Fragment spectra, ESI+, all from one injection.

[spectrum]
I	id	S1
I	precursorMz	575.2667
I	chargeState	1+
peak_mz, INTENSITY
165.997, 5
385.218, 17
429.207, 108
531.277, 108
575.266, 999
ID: Likely formula C25H44O13 ([M+Na]+, ion C25H44NaO13+). Another ion of the same compound would help confirm this. (p = 0.87). Observed at 4.6 min.
Assigned peaks: m/z 575.266 C25H44NaO13+ precursor; m/z 531.277 C24H44NaO11+; m/z 385.218 C18H34NaO7+

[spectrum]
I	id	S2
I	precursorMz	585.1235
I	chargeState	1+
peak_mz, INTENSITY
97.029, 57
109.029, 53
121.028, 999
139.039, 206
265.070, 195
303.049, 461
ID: [M+H]+ of C28H24O14; a weak lead is quercetin 3-(6''-p-hydroxybenzoylgalactoside), O=C(OCC1OC(Oc2c(-c3ccc(O)c(O)c3)oc3cc(O)cc(O)c3c2=O)C(O)C(O)C1O)c1ccc(O)cc1 or something close to it. Likely class: Flavonoids. (p = 0.51). Observed at 4.7 min.
Structure candidates for C28H24O14 [M+H]+, most likely first: 35% quercetin 3-(6''-p-hydroxybenzoylgalactoside), O=C(OCC1OC(Oc2c(-c3ccc(O)c(O)c3)oc3cc(O)cc(O)c3c2=O)C(O)C(O)C1O)c1ccc(O)cc1; 65% none of these
Assigned peaks: m/z 303.049 C15H11O7+; m/z 265.070 C13H13O6+; m/z 139.039 C7H7O3+; m/z 121.028 C7H5O2+; m/z 109.029 C6H5O2+; m/z 97.029 C5H5O2+

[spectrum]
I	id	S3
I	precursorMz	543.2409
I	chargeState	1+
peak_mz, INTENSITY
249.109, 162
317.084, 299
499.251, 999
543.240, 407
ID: Best ion formula, uncertain: C24H40NaO12+. (p = 0.74). Observed at 4.7 min.
Assigned peaks: m/z 543.240 C24H40NaO12+ precursor; m/z 499.251 C23H40NaO10+; m/z 317.084 C11H18NaO9+; m/z 249.109 C12H18NaO4+

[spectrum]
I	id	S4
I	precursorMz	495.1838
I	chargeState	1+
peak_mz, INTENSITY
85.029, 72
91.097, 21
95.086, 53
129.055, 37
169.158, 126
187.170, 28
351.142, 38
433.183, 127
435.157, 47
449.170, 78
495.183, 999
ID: Best ion formula, uncertain: C22H32NaO11+. (p = 0.77). Observed at 4.8 min.
Structure candidates for C22H32O11 [M+Na]+, most likely first: 20% CC(CCc1ccc(O)cc1)OC1OC(COC(=O)CC(C)(O)CC(=O)O)C(O)C(O)C1O; 80% none of these
Assigned peaks: m/z 495.183 C22H32NaO11+ precursor; m/z 433.183 C21H30NaO8+; m/z 351.142 C16H24NaO7+; m/z 187.170 C11H23O2+; m/z 169.158 C11H21O+; m/z 129.055 C6H9O3+; m/z 95.086 C7H11+; m/z 85.029 C4H5O2+

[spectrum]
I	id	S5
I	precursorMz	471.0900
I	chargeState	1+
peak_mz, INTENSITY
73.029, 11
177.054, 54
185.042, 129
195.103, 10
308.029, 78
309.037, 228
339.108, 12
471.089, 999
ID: [M+Na]+ of C21H20O11; probably Kaempferol-3-O-glucoside, O=c1c(OC2OC(CO)C(O)C(O)C2O)c(-c2ccc(O)cc2)oc2cc(O)cc(O)c12 or a near isomer. Likely class: Flavonoids. (p = 0.80). Observed at 4.8 min.
Structure candidates for C21H20O11 [M+Na]+, most likely first: 80% Kaempferol-3-O-glucoside, O=c1c(OC2OC(CO)C(O)C(O)C2O)c(-c2ccc(O)cc2)oc2cc(O)cc(O)c12; 4% kaempferol 3-O-glucofuranoside, O=c1c(OC2OC(C(O)CO)C(O)C2O)c(-c2ccc(O)cc2)oc2cc(O)cc(O)c12; 16% none of these
Assigned peaks: m/z 471.089 C21H20NaO11+ precursor; m/z 309.037 C15H10NaO6+; m/z 308.029 C15H9NaO6+•; m/z 185.042 C6H10NaO5+; m/z 177.054 C10H9O3+; m/z 73.029 C3H5O2+

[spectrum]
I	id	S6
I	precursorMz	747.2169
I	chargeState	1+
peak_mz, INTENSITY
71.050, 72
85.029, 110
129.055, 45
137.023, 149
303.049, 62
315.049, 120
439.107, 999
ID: By mass alone: 85.029 C4H5O2+, 71.050 C4H7O+. Formula candidates: C28H43O23+ (score 0.42, explains 92%); C26H44NaO23+ (score 0.31, explains 92%); C35H39O18+ (score 0.21, explains 92%). Observed at 4.8 min.

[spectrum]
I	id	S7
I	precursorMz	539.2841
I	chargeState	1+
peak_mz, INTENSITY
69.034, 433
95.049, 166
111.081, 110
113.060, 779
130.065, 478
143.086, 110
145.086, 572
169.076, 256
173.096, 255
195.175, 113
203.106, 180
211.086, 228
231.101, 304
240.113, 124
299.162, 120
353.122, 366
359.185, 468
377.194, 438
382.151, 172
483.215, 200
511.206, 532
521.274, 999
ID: Best ion formula, uncertain: C28H43O10+. (p = 0.69). Observed at 4.9 min.
Assigned peaks: m/z 521.274 C28H41O9+; m/z 359.185 C21H27O5+; m/z 353.122 C17H21O8+; m/z 231.101 C14H15O3+; m/z 203.106 C13H15O2+; m/z 195.175 C13H23O+; m/z 173.096 C12H13O+; m/z 145.086 C7H13O3+; m/z 143.086 C11H11+; m/z 113.060 C6H9O2+; m/z 111.081 C7H11O+; m/z 95.049 C6H7O+; m/z 69.034 C4H5O+

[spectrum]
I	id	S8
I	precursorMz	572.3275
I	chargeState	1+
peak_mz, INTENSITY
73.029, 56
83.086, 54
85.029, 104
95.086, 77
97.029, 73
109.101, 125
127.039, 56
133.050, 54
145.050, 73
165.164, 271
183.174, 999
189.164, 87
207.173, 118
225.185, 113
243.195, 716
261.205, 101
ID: Best ion formula, uncertain: C25H50NO13+. (p = 0.59). Observed at 5.0 min.
Assigned peaks: m/z 243.195 C14H27O3+; m/z 225.185 C14H25O2+; m/z 189.164 C14H21+; m/z 183.174 C12H23O+; m/z 165.164 C12H21+; m/z 145.050 C6H9O4+; m/z 133.050 C5H9O4+; m/z 127.039 C6H7O3+; m/z 109.101 C8H13+; m/z 97.029 C5H5O2+; m/z 95.086 C7H11+; m/z 85.029 C4H5O2+; m/z 83.086 C6H11+; m/z 73.029 C3H5O2+

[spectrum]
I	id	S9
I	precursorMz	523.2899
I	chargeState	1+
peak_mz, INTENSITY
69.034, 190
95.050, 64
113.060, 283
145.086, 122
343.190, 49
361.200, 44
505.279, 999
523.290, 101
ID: Likely formula C28H42O9 ([M+H]+, ion C28H43O9+). Likely class: Steroids and steroid derivatives. (p = 0.86). Observed at 5.1 min.
Assigned peaks: m/z 523.290 C28H43O9+ precursor; m/z 505.279 C28H41O8+; m/z 361.200 C21H29O5+; m/z 343.190 C21H27O4+; m/z 145.086 C7H13O3+; m/z 113.060 C6H9O2+; m/z 95.050 C6H7O+; m/z 69.034 C4H5O+

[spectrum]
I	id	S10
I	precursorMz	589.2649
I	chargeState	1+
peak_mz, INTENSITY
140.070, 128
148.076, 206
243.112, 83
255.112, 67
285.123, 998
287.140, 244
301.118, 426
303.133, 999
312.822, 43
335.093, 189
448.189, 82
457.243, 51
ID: Likely formula C32H36N4O7 ([M+H]+, ion C32H37N4O7+). (p = 0.89). Observed at 5.1 min.
Assigned peaks: m/z 457.243 C24H33N4O5+; m/z 335.093 C20H15O5+; m/z 303.133 C16H19N2O4+; m/z 301.118 C16H17N2O4+; m/z 287.140 C16H19N2O3+; m/z 285.123 C16H17N2O3+; m/z 255.112 C15H15N2O2+; m/z 243.112 C14H15N2O2+; m/z 148.076 C9H10NO+; m/z 140.070 C7H10NO2+

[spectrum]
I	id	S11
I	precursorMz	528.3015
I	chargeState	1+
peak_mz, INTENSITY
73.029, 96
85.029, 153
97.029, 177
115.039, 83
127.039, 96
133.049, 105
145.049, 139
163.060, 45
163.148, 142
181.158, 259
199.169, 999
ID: Likely formula C23H42O12 ([M+NH4]+, ion C23H46NO12+). (p = 0.72). Observed at 5.1 min.
Assigned peaks: m/z 199.169 C12H23O2+; m/z 181.158 C12H21O+; m/z 163.148 C12H19+; m/z 163.060 C6H11O5+; m/z 145.049 C6H9O4+; m/z 133.049 C5H9O4+; m/z 127.039 C6H7O3+; m/z 115.039 C5H7O3+; m/z 97.029 C5H5O2+; m/z 85.029 C4H5O2+; m/z 73.029 C3H5O2+

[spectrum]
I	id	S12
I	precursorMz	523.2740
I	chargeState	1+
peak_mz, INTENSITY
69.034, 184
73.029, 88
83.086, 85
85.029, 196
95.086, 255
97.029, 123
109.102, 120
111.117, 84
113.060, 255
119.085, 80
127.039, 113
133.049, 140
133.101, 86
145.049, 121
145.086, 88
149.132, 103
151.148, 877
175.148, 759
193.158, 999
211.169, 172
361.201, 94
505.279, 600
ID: Best ion formula, uncertain: C24H43O12+. (p = 0.60). Observed at 5.2 min.
Assigned peaks: m/z 361.201 C21H29O5+; m/z 211.169 C13H23O2+; m/z 193.158 C13H21O+; m/z 175.148 C13H19+; m/z 151.148 C11H19+; m/z 149.132 C11H17+; m/z 145.086 C7H13O3+; m/z 145.049 C6H9O4+; m/z 133.101 C10H13+; m/z 133.049 C5H9O4+; m/z 127.039 C6H7O3+; m/z 119.085 C9H11+; m/z 113.060 C6H9O2+; m/z 111.117 C8H15+; m/z 109.102 C8H13+; m/z 97.029 C5H5O2+; m/z 95.086 C7H11+; m/z 85.029 C4H5O2+; m/z 83.086 C6H11+; m/z 73.029 C3H5O2+; m/z 69.034 C4H5O+

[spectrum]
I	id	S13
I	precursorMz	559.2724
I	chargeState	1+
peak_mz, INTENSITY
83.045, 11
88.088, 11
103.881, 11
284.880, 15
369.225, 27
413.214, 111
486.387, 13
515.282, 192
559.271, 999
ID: Losses from the precursor: CO2 to 515.282, C6H10O4 to 413.214. Formula candidates: C25H44NaO12+ (score 0.22, explains 70%). Observed at 5.2 min.

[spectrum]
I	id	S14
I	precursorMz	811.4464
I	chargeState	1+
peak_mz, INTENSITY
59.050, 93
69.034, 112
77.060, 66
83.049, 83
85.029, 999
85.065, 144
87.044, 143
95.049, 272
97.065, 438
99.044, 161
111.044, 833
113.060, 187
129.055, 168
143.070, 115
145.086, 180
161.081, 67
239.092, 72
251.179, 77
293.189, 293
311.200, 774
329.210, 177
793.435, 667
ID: Likely formula C42H66O15 ([M+H]+, ion C42H67O15+). Likely class: Steroids and steroid derivatives. (p = 0.85). Observed at 5.3 min.
Assigned peaks: m/z 793.435 C42H65O14+; m/z 329.210 C21H29O3+; m/z 311.200 C21H27O2+; m/z 293.189 C21H25O+; m/z 251.179 C19H23+; m/z 239.092 C12H15O5+; m/z 161.081 C7H13O4+; m/z 145.086 C7H13O3+; m/z 143.070 C7H11O3+; m/z 129.055 C6H9O3+; m/z 113.060 C6H9O2+; m/z 111.044 C6H7O2+; m/z 99.044 C5H7O2+; m/z 97.065 C6H9O+; m/z 95.049 C6H7O+; m/z 87.044 C4H7O2+; m/z 85.065 C5H9O+; m/z 85.029 C4H5O2+; m/z 83.049 C5H7O+; m/z 77.060 C3H9O2+; m/z 69.034 C4H5O+; m/z 59.050 C3H7O+

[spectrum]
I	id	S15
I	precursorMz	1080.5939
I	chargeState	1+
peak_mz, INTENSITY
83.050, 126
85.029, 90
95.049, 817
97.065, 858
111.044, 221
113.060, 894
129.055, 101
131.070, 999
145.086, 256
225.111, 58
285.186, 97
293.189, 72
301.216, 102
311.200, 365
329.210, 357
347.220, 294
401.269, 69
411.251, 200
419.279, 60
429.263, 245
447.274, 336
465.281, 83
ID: Best ion formula, uncertain: C52H90NO22+. (p = 0.83). Observed at 5.3 min.
Assigned peaks: m/z 465.281 C33H37O2+; m/z 447.274 C26H39O6+; m/z 429.263 C26H37O5+; m/z 419.279 C25H39O5+; m/z 411.251 C26H35O4+; m/z 401.269 C25H37O4+; m/z 347.220 C21H31O4+; m/z 329.210 C21H29O3+; m/z 311.200 C21H27O2+; m/z 301.216 C20H29O2+; m/z 293.189 C21H25O+; m/z 285.186 C19H25O2+; m/z 225.111 C12H17O4+; m/z 145.086 C7H13O3+; m/z 131.070 C6H11O3+; m/z 129.055 C6H9O3+; m/z 113.060 C6H9O2+; m/z 111.044 C6H7O2+; m/z 97.065 C6H9O+; m/z 95.049 C6H7O+; m/z 85.029 C4H5O2+; m/z 83.050 C5H7O+

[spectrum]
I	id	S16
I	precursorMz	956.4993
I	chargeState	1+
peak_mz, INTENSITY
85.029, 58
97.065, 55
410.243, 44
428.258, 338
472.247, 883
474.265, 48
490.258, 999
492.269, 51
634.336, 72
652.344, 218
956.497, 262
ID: By mass alone: 97.065 C6H9O+, 85.029 C4H5O2+. Observed at 5.4 min.

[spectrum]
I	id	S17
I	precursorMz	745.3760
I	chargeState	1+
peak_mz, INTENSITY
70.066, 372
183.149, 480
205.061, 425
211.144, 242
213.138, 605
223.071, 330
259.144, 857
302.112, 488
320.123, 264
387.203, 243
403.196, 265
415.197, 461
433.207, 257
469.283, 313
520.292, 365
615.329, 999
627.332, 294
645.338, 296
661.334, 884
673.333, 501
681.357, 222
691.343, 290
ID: Losses from the precursor: 3 H2O to 691.343. By mass alone: 70.066 C4H8N+. Commonly read as 70.066 (proline immonium), though other structures fit. Formula candidates: C35H57N2O15+ (score 0.12, explains 100%). Observed at 5.4 min.

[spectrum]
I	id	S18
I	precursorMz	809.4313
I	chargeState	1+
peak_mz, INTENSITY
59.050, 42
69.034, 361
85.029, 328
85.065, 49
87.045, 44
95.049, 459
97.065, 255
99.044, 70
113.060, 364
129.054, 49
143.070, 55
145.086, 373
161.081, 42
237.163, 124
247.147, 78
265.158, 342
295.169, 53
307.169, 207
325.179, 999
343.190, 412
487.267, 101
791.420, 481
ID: Likely formula C42H64O15 ([M+H]+, ion C42H65O15+). Likely class: Steroids and steroid derivatives. (p = 0.72). Observed at 5.6 min.
Assigned peaks: m/z 791.420 C42H63O14+; m/z 487.267 C28H39O7+; m/z 343.190 C21H27O4+; m/z 325.179 C21H25O3+; m/z 307.169 C21H23O2+; m/z 295.169 C20H23O2+; m/z 265.158 C19H21O+; m/z 247.147 C19H19+; m/z 237.163 C18H21+; m/z 161.081 C7H13O4+; m/z 145.086 C7H13O3+; m/z 143.070 C7H11O3+; m/z 129.054 C6H9O3+; m/z 113.060 C6H9O2+; m/z 99.044 C5H7O2+; m/z 97.065 C6H9O+; m/z 95.049 C6H7O+; m/z 87.045 C4H7O2+; m/z 85.065 C5H9O+; m/z 85.029 C4H5O2+; m/z 69.034 C4H5O+; m/z 59.050 C3H7O+

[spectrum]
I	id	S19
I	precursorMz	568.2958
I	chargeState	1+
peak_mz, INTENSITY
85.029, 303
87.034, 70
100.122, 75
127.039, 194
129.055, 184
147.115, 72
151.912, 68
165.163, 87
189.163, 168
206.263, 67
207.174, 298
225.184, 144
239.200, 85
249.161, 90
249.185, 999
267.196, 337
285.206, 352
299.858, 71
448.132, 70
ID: Likely formula C25H42O13 ([M+NH4]+, ion C25H46NO13+). (p = 0.83). Observed at 5.6 min.
Assigned peaks: m/z 285.206 C16H29O4+; m/z 267.196 C16H27O3+; m/z 249.185 C16H25O2+; m/z 239.200 C15H27O2+; m/z 225.184 C14H25O2+; m/z 207.174 C14H23O+; m/z 165.163 C12H21+; m/z 129.055 C6H9O3+; m/z 127.039 C6H7O3+; m/z 85.029 C4H5O2+

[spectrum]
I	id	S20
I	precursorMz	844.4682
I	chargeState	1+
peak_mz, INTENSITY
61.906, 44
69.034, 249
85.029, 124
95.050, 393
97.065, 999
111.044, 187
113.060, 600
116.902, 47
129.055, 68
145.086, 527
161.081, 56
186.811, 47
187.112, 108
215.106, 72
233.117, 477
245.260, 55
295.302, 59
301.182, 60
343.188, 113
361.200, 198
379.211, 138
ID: Likely formula C42H66O16 ([M+NH4]+, ion C42H70NO16+). (p = 0.75). Observed at 5.6 min.
Structure candidates for C42H66O16 [M+NH4]+, most likely first: 13% COC1CC(OC2C(O)CC(OC3C(O)CC(OC4CCC5(C)C(=CCC6(O)C5CC(OC(C)=O)C5(C)C(O)(C(C)=O)CCC65O)C4)OC3C)OC2C)OC(C)C1O; 3% COC1CC(OC2C(C)OC(OC3C(C)OC(OC4CC5=CCC6C(CCC78COC9(C)OCC(O)(OC67O)C98)C5(C)CC4O)CC3OC)CC2OC)OC(C)C1O; 84% none of these
Assigned peaks: m/z 379.211 C21H31O6+; m/z 361.200 C21H29O5+; m/z 233.117 C14H17O3+; m/z 215.106 C14H15O2+; m/z 187.112 C13H15O+; m/z 161.081 C7H13O4+; m/z 145.086 C7H13O3+; m/z 129.055 C6H9O3+; m/z 113.060 C6H9O2+; m/z 111.044 C6H7O2+; m/z 97.065 C6H9O+; m/z 95.050 C6H7O+; m/z 85.029 C4H5O2+; m/z 69.034 C4H5O+

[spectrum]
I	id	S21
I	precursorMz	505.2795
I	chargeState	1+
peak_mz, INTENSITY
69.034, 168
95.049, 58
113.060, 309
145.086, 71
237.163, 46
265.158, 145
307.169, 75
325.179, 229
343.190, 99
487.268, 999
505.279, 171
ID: Likely formula C28H40O8 ([M+H]+, ion C28H41O8+). (p = 0.71). Observed at 5.7 min.
Assigned peaks: m/z 505.279 C28H41O8+ precursor; m/z 487.268 C28H39O7+; m/z 343.190 C21H27O4+; m/z 325.179 C21H25O3+; m/z 265.158 C19H21O+; m/z 237.163 C18H21+; m/z 145.086 C7H13O3+; m/z 113.060 C6H9O2+; m/z 95.049 C6H7O+; m/z 69.034 C4H5O+

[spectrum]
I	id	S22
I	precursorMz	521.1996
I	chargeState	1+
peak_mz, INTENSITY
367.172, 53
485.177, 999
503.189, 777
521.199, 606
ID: Best ion formula, uncertain: C24H34NaO11+. (p = 0.74). Observed at 5.8 min.
Assigned peaks: m/z 521.199 C24H34NaO11+ precursor; m/z 503.189 C24H32NaO10+; m/z 367.172 C17H28NaO7+

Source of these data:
Organism or sample type: Stapelia
MS platform: Orbitrap Fusion
Sample: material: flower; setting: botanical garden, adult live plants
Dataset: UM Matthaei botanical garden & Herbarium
Keywords: Plant peptides
